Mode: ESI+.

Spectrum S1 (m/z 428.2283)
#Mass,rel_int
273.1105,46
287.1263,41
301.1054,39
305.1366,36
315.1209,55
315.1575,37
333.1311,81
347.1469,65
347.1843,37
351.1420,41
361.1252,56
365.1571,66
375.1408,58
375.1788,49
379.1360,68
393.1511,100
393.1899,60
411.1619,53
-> Ion formula probably C21H34NO8+. This scan alone may not settle the call. RT 384 s.

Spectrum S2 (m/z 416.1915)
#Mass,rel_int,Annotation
215.1066,41,C14H15O2+
243.1019,49,
261.1124,56,
275.1280,51,C16H19O4+
289.1074,57,C16H17O5+
303.1231,67,C17H19O5+
307.1176,46,
321.1333,91,
331.1179,48,C18H19O6+ loss of CH11NO3
335.1492,58,C18H23O6+ loss of CH7NO3
339.1436,42,
349.1283,85,C18H21O7+ loss of CH9NO2
353.1593,58,
363.1433,54,
363.1807,53,
367.1391,79,C18H23O8+ loss of CH7NO
381.1541,100,
381.1918,46,
-> Likely formula C19H26O9 ([M+NH4]+, ion C19H30NO9+). RT 379 s.

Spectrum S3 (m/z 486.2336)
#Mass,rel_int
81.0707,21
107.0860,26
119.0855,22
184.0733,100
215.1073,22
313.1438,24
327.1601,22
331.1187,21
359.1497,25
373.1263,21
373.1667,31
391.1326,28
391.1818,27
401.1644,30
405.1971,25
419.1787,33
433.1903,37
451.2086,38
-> Low-mass fragments fit 119.0855 C9H11+, 107.0860 C8H11+. RT 383 s.

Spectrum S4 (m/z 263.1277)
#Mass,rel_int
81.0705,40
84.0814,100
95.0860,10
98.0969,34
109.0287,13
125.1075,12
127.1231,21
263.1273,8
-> Low-mass fragments fit 127.1231 C7H15N2+, 125.1075 C7H13N2+, 109.0287 C6H5O2+, 98.0969 C6H12N+, 95.0860 C7H11+, 84.0814 C5H10N+, 81.0705 C6H9+. Commonly read as 84.0814 (lysine or pipecolate immonium), though other structures fit. RT 395 s.

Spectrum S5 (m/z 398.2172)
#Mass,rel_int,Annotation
215.1069,30,C14H15O2+
229.1226,30,
257.1176,33,
285.1128,36,C17H17O4+
289.1441,35,C17H21O4+
299.1645,29,C19H23O3+ loss of CH9NO4
303.1231,50,C17H19O5+ loss of C3H13NO2
317.1386,55,C18H21O5+ loss of C2H11NO2
317.1754,41,C19H25O4+ loss of CH7NO3
331.1181,37,
335.1493,61,C18H23O6+ loss of C2H9NO
345.1329,37,
345.1702,53,C20H25O5+ loss of 2 H2O + NH3
349.1286,44,
363.1435,100,
363.1814,73,C20H27O6+ loss of H2O + NH3
381.1545,71,
381.1928,32,C20H29O7+ loss of NH3
-> Likely formula C20H28O7 ([M+NH4]+, ion C20H32NO7+). RT 375 s.

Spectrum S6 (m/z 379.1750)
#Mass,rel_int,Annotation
107.0859,42,C8H11+
119.0857,41,C9H11+
171.1168,45,C13H15+
213.1273,44,C15H17O+
241.1223,51,C16H17O2+
255.1382,50,C17H19O2+
269.1526,40,
273.1484,50,C17H21O3+
283.1328,53,
287.1281,42,C17H19O4+ loss of C3H8O3
287.1642,40,C18H23O3+ loss of C2H4O4
297.1487,41,C19H21O3+ loss of CH6O4
301.1436,63,C18H21O4+ loss of C2H6O3
315.1591,57,
333.1697,42,C19H25O5+ loss of CH2O2
343.1539,50,
361.1647,87,C20H25O6+ loss of H2O
379.1753,100,precursor
-> Likely formula C20H26O7 ([M+H]+, ion C20H27O7+). RT 400 s.

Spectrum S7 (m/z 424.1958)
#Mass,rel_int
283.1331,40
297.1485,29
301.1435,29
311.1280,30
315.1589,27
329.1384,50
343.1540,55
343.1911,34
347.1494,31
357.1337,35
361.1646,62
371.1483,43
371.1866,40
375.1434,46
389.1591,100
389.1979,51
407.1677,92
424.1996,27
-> Likely formula C21H26O8 ([M+NH4]+, ion C21H30NO8+). RT 394 s.

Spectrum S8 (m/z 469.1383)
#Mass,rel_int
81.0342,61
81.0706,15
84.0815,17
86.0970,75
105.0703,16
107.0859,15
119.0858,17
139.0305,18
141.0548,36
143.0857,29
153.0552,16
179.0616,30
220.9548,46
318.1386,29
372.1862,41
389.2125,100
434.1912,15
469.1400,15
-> Low-mass fragments fit 153.0552 C8H9O3+, 143.0857 C11H11+, 141.0548 C7H9O3+, 119.0858 C9H11+, 107.0859 C8H11+, 105.0703 C8H9+, 86.0970 C5H12N+, 84.0815 C5H10N+, 81.0706 C6H9+, 81.0342 C5H5O+. Commonly read as 86.0970 (leucine or isoleucine immonium), 84.0815 (lysine or pipecolate immonium), though other structures fit. RT 386 s.

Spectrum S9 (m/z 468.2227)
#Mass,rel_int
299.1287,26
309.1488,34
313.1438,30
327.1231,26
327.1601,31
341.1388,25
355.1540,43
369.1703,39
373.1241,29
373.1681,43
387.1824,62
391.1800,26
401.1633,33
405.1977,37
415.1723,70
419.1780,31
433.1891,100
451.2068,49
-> Likely formula C23H30O9 ([M+NH4]+, ion C23H34NO9+). RT 381 s.

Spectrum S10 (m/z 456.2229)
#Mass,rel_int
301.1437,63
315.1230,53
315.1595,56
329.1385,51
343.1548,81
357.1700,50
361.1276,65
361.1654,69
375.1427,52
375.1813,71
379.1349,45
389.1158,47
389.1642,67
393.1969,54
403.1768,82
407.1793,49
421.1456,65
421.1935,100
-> Likely formula C22H30O9 ([M+NH4]+, ion C22H34NO9+). RT 386 s.

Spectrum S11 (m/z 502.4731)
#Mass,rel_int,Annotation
81.0705,49,C6H9+
84.0813,26,C5H10N+
93.0704,26,C7H9+
95.0861,40,C7H11+
105.0703,25,C8H9+
107.0860,31,C8H11+
109.1016,29,C8H13+
112.1125,30,C7H14N+
119.0858,30,C9H11+
129.1388,31,C7H17N2+
133.1014,37,
135.1170,28,C10H15+
147.1168,56,C11H15+
203.1794,27,C15H23+
211.2170,28,C13H27N2+
274.2527,57,
292.2635,92,C19H34NO+
502.4733,100,precursor
-> Ion formula probably C32H60N3O+. RT 396 s.

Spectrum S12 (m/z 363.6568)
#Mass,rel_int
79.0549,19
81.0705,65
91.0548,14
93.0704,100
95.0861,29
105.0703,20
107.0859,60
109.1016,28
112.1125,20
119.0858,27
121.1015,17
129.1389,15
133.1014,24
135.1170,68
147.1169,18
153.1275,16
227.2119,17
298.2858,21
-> Low-mass fragments fit 153.1275 C10H17O+, 147.1169 C11H15+, 135.1170 C10H15+, 129.1389 C7H17N2+, 121.1015 C9H13+, 119.0858 C9H11+, 112.1125 C7H14N+, 109.1016 C8H13+, 107.0859 C8H11+, 105.0703 C8H9+, 95.0861 C7H11+, 93.0704 C7H9+, 91.0548 C7H7+, 81.0705 C6H9+, 79.0549 C6H7+. RT 389 s.

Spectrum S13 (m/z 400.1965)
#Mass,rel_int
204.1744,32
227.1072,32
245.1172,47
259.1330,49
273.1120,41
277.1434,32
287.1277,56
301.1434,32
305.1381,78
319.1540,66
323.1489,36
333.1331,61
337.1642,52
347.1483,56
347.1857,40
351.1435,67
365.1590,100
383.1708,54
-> Composition C19H30NO8+; not identified further. RT 397 s.

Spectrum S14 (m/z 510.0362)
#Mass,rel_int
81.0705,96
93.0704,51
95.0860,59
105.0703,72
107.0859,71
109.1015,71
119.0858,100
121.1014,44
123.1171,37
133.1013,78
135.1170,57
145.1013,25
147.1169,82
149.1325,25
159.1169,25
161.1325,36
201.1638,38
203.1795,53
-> Low-mass fragments fit 161.1325 C12H17+, 159.1169 C12H15+, 149.1325 C11H17+, 147.1169 C11H15+, 135.1170 C10H15+, 123.1171 C9H15+, 121.1014 C9H13+, 119.0858 C9H11+, 109.1015 C8H13+, 107.0859 C8H11+, 105.0703 C8H9+, 95.0860 C7H11+, 93.0704 C7H9+, 81.0705 C6H9+. RT 399 s.

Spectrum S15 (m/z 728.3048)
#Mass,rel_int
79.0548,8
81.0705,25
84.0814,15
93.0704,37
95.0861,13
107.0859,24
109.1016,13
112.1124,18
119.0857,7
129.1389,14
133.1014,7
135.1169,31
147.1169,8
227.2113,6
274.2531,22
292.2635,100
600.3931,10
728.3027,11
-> Low-mass fragments fit 147.1169 C11H15+, 135.1169 C10H15+, 129.1389 C7H17N2+, 119.0857 C9H11+, 112.1124 C7H14N+, 109.1016 C8H13+, 107.0859 C8H11+, 95.0861 C7H11+, 93.0704 C7H9+, 84.0814 C5H10N+, 81.0705 C6H9+, 79.0548 C6H7+. RT 384 s.

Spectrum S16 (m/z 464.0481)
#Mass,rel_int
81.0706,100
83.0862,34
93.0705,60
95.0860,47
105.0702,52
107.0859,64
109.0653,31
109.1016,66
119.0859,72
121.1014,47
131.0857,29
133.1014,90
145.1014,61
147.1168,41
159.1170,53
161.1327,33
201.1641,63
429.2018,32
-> Low-mass fragments fit 161.1327 C12H17+, 159.1170 C12H15+, 147.1168 C11H15+, 131.0857 C10H11+, 121.1014 C9H13+, 119.0859 C9H11+, 109.1016 C8H13+, 109.0653 C7H9O+, 107.0859 C8H11+, 105.0702 C8H9+, 95.0860 C7H11+, 93.0705 C7H9+, 83.0862 C6H11+, 81.0706 C6H9+. RT 383 s.

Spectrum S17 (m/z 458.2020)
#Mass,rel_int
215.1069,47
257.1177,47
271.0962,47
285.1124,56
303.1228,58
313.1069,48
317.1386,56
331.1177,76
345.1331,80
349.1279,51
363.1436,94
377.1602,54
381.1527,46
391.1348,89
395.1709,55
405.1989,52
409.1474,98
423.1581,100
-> Likely formula C21H28O10 ([M+NH4]+, ion C21H32NO10+). RT 392 s.

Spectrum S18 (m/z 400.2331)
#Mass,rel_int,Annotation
125.0599,15,C7H9O2+
129.0548,4,C6H9O3+
157.1012,9,C12H13+
163.1117,24,C11H15O+
173.1325,8,C13H17+
181.1223,100,C11H17O2+
203.1067,5,C13H15O2+
209.0805,4,
223.1483,4,C17H19+
265.1590,5,C19H21O+
269.1535,7,C18H21O2+
283.1690,13,
293.1535,5,
301.1797,6,
311.1640,9,
329.1744,12,
347.1852,9,
365.1589,5,
-> Likely formula C20H30O7 ([M+NH4]+, ion C20H34NO7+). This scan alone may not settle the call. RT 388 s.

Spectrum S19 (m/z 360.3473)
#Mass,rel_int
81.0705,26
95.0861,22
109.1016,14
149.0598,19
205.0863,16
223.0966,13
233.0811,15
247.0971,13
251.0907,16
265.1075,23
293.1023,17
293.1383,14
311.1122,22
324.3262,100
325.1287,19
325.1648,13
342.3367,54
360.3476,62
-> Likely formula C21H45NO3 ([M+H]+, ion C21H46NO3+). RT 387 s.

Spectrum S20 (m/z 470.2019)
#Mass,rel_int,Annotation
81.0706,62,C6H9+
93.0705,58,C7H9+
105.0703,47,C8H9+
107.0860,54,C8H11+
109.1014,41,C8H13+
119.0857,55,C9H11+
133.1015,44,
145.1013,41,
329.1386,42,C19H21O5+
357.1328,41,
357.1707,43,C21H25O5+
375.1436,57,
389.1556,40,
403.1313,45,
417.1960,100,
421.1443,56,
435.1544,73,
435.2076,39,
-> Likely formula C22H28O10 ([M+NH4]+, ion C22H32NO10+). This scan alone may not settle the call. RT 396 s.

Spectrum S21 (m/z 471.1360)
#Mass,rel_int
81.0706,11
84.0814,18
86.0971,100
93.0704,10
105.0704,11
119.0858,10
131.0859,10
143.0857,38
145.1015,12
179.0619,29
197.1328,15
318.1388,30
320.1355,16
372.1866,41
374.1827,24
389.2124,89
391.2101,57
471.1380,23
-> Low-mass fragments fit 143.0857 C11H11+, 131.0859 C10H11+, 119.0858 C9H11+, 105.0704 C8H9+, 93.0704 C7H9+, 86.0971 C5H12N+, 84.0814 C5H10N+, 81.0706 C6H9+. Commonly read as 86.0971 (leucine or isoleucine immonium), 84.0814 (lysine or pipecolate immonium), though other structures fit. RT 385 s.

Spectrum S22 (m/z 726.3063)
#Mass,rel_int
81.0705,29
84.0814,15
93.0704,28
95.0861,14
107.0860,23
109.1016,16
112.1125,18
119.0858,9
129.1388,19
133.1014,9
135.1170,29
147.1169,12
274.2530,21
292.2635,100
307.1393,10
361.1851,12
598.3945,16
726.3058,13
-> Low-mass fragments fit 147.1169 C11H15+, 135.1170 C10H15+, 129.1388 C7H17N2+, 119.0858 C9H11+, 112.1125 C7H14N+, 109.1016 C8H13+, 107.0860 C8H11+, 95.0861 C7H11+, 93.0704 C7H9+, 84.0814 C5H10N+, 81.0705 C6H9+. Commonly read as 84.0814 (lysine or pipecolate immonium), though other structures fit. RT 388 s.

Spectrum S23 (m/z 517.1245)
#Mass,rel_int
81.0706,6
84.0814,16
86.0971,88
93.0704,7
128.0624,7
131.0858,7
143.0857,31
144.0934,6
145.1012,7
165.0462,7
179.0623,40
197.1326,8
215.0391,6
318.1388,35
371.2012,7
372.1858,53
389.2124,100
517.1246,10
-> Low-mass fragments fit 143.0857 C11H11+, 131.0858 C10H11+, 93.0704 C7H9+, 86.0971 C5H12N+, 84.0814 C5H10N+, 81.0706 C6H9+. Commonly read as 86.0971 (leucine or isoleucine immonium), 84.0814 (lysine or pipecolate immonium), though other structures fit. RT 399 s.

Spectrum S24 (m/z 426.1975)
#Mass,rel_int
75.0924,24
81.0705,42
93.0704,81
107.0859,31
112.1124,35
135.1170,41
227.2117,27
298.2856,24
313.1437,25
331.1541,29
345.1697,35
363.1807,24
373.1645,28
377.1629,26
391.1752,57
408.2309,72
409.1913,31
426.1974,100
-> Low-mass fragments fit 135.1170 C10H15+, 112.1124 C7H14N+, 107.0859 C8H11+, 93.0704 C7H9+, 81.0705 C6H9+, 75.0924 C3H11N2+. RT 400 s.

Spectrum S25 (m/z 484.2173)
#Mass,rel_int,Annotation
81.0705,41,C6H9+
107.0859,38,C8H11+
119.0859,36,C9H11+
301.1442,34,C18H21O4+
311.1283,45,
325.1446,34,C20H21O4+
329.1389,48,
343.1550,41,C20H23O5+
357.1341,43,C20H21O6+
371.1492,60,C21H23O6+
389.1601,74,C21H25O7+ loss of C2H9NO3
403.1756,45,C22H27O7+ loss of CH7NO3
417.1519,57,
431.1599,52,
431.2108,36,
435.1680,50,
449.1765,100,
467.1893,40,
-> Likely formula C23H30O10 ([M+NH4]+, ion C23H34NO10+). RT 400 s.

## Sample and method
Source given for the study: environmental samples
Instrument: Q Exactive
Preparation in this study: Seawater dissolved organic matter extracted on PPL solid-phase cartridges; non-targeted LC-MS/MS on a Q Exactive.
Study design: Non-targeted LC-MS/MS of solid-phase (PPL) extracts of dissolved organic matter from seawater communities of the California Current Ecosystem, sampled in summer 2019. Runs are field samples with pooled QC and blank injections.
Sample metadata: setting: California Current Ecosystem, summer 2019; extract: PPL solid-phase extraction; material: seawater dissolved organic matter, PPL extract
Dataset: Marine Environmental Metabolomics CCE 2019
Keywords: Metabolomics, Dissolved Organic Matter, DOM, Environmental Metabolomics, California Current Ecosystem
